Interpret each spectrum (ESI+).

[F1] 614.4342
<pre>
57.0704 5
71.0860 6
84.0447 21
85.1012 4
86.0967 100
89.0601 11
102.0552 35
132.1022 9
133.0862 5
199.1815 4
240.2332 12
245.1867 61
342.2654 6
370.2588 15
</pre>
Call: No formula scored well. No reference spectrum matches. Eluted at 10.5 min.

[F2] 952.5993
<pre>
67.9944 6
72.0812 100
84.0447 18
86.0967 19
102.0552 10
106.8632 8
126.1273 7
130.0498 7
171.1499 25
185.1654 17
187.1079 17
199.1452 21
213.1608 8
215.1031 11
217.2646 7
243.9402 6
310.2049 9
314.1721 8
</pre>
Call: No formula scored well. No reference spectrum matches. Eluted at 10.8 min.

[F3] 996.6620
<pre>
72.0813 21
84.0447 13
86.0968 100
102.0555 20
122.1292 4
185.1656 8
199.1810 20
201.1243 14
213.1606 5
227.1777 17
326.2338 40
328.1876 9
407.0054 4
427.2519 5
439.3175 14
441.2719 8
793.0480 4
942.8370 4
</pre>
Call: Peaks explained: 102.0555 C4H8NO2+, 86.0968 C5H12N+, 72.0813 C4H10N+. C50H90N7O13+; most likely C50H86N6O13 as [M+NH4]+. No structure assigned. Confidence 0.77. Eluted at 10.9 min.

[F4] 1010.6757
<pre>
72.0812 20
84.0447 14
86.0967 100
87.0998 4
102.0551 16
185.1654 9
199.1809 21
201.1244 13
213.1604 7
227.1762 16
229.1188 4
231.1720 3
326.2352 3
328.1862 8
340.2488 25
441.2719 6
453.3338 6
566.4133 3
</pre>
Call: No formula scored well. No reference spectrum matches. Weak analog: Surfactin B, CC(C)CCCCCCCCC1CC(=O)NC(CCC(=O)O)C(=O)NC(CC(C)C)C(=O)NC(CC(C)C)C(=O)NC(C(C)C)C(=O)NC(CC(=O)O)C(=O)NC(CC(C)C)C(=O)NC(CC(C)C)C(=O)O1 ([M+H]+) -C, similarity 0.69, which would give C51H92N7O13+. Eluted at 11.0 min.

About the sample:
Mass spectrometer: Q Exactive
Sample metadata: run type: medium control; medium: PDB
Title: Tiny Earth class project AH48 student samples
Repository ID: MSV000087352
